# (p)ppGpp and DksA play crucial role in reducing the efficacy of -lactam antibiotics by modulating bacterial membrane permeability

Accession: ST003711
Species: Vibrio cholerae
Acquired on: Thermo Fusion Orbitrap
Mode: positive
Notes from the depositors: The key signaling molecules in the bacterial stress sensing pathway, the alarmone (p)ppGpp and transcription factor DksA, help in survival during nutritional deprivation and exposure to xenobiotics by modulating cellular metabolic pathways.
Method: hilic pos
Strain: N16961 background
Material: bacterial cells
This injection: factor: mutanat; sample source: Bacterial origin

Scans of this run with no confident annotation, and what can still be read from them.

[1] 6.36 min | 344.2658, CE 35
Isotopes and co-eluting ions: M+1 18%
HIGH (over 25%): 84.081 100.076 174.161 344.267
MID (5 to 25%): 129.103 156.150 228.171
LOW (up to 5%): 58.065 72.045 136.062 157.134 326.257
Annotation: No confident match or formula.

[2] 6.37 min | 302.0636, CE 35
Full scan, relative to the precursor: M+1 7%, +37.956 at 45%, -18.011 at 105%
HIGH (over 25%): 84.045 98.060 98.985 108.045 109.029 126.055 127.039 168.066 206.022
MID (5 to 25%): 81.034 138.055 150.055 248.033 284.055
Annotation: Fragments: 206.022 C6H9NO5P+, 126.055 C6H8NO2+, 108.045 C6H6NO+, 98.985 H4O4P+. [M+H]+ of C8H16NO9P; best candidate, uncertain: N-Acetyl-D-Glucosamine 6-Phosphate, CC(=O)NC1C(O)OC(COP(=O)(O)O)C(O)C1O. Class: Organooxygen compounds. Estimated probability 0.69.
Chance of each structure for C8H16NO9P [M+H]+: N-Acetyl-D-Glucosamine 6-Phosphate, CC(=O)NC1C(O)OC(COP(=O)(O)O)C(O)C1O: 0.69; CC(=O)NC(C=O)C(O)C(O)C(O)COP(=O)(O)O: 0.03; something else: 0.28

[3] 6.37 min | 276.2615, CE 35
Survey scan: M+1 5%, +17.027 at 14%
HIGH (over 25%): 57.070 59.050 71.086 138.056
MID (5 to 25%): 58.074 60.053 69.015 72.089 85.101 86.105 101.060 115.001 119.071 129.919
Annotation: Ion C16H35O3+, likely [M+H]+ of C16H34O3; structure open. What was isolated is the M+1 isotope of that ion. Estimated probability 0.91.

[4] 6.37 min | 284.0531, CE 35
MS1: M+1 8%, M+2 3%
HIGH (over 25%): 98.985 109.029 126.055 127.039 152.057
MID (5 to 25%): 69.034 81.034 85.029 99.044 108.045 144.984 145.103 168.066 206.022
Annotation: Main product ions: 127.039 C6H7O3+, 109.029 C6H5O2+, 98.985 H4O4P+. [M+H-H2O]+ of C8H16NO9P; a weak lead is N-Acetyl-D-Glucosamine 6-Phosphate, CC(=O)NC1C(O)OC(COP(=O)(O)O)C(O)C1O or something close to it. Estimated probability 0.58.

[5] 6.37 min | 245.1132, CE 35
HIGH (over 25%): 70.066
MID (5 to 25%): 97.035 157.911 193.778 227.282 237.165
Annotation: Best ion formula, uncertain: C10H17N2O5+. Class: Carboxylic acids and derivatives. Estimated probability 0.72.
Chance of each structure for C10H16N2O5 [M+H]+: Prolylglutamic acid, O=C(O)CCC(NC(=O)C1CCCN1)C(=O)O: 0.20; something else: 0.80

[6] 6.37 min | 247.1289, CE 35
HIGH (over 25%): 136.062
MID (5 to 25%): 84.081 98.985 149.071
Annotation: Best ion formula, uncertain: C10H19N2O5+. This scan alone may not settle the call. The spectrum may be mixed.

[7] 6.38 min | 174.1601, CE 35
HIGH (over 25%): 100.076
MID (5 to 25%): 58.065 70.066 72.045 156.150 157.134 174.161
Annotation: Fragment formulas: 100.076 C5H10NO+, 70.066 C4H8N+, 58.065 C3H8N+. [M+H]+ of C8H19N3O; a weak lead is N-[3-(3-aminopropylamino)propyl]acetamide, CC(=O)NCCCNCCCN or something close to it. Class: Carboxylic acids and derivatives. Estimated probability 0.52. The spectrum may be mixed.
Chance of each structure for C8H19N3O [M+H]+: N-[3-(3-aminopropylamino)propyl]acetamide, CC(=O)NCCCNCCCN: 0.38; something else: 0.62

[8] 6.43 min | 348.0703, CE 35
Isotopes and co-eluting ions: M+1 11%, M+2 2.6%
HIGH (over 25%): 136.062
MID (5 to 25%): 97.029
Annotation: Main product ions: 136.062 C5H6N5+, 97.029 C5H5O2+. Likely adenosine 5'-monophosphate, Nc1ncnc2c1ncn2C1OC(COP(=O)(O)O)C(O)C1O (C10H14N5O7P, [M+H]+). Class: Purine nucleotides. Estimated probability 0.81.
Chance of each structure for C10H14N5O7P [M+H]+: adenosine 5'-monophosphate, Nc1ncnc2c1ncn2C1OC(COP(=O)(O)O)C(O)C1O: 0.81; something else: 0.19

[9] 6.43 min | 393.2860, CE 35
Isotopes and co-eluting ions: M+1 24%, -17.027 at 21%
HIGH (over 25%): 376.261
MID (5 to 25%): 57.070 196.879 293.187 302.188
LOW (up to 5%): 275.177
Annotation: [M+NH4]+ of C21H33N3O3; a weak lead is CC(C)(C)C(=O)Nc1cc(NC(=O)C(C)(C)C)cc(NC(=O)C(C)(C)C)c1 or something close to it. Class: Benzene and substituted derivatives. Estimated probability 0.50.
Chance of each structure for C21H33N3O3 [M+NH4]+: CC(C)(C)C(=O)Nc1cc(NC(=O)C(C)(C)C)cc(NC(=O)C(C)(C)C)c1: 0.36; something else: 0.64

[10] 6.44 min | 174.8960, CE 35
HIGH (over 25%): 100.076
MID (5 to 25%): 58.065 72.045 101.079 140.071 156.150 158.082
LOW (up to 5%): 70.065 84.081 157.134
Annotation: Unknown. The spectrum may be mixed.

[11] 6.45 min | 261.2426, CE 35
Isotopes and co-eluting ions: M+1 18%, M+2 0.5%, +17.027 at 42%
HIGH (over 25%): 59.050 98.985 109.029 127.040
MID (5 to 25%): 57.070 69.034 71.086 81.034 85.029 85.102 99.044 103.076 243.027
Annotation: Assigned ions: 103.076 C5H11O2+, 59.050 C3H7O+, 57.070 C4H9+. Ion formula C15H33O3+; adduct and structure open.

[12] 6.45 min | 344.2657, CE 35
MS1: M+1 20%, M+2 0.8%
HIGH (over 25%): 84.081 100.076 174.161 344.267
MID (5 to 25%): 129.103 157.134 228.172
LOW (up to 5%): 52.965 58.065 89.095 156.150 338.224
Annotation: Not annotated.

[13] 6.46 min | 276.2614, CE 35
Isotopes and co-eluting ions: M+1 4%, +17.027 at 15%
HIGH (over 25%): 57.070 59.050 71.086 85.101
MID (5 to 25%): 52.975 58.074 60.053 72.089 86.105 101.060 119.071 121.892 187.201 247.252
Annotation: Ion C16H35O3+, likely [M+H]+ of C16H34O3; structure open. What was isolated is the M+1 isotope of that ion. Estimated probability 0.92.

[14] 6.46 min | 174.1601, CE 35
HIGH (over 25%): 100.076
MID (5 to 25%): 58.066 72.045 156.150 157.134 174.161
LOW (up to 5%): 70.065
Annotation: Peaks explained: 157.134 C8H17N2O+, 156.150 C8H18N3+, 100.076 C5H10NO+, 72.045 C3H6NO+, 70.065 C4H8N+, 58.066 C3H8N+. [M+H]+ of C8H19N3O; a weak lead is N-[3-(3-aminopropylamino)propyl]acetamide, CC(=O)NCCCNCCCN or something close to it. Class: Carboxylic acids and derivatives. Estimated probability 0.52. The spectrum may be mixed.
Chance of each structure for C8H19N3O [M+H]+: N-[3-(3-aminopropylamino)propyl]acetamide, CC(=O)NCCCNCCCN: 0.38; something else: 0.62

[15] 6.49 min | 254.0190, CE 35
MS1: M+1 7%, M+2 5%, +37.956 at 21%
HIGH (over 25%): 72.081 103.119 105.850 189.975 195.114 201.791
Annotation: Best ion formula, uncertain: C5H14KNO6P+. Another ion of the same compound would help confirm this. Some main peaks are unassigned, so the spectrum may be mixed.
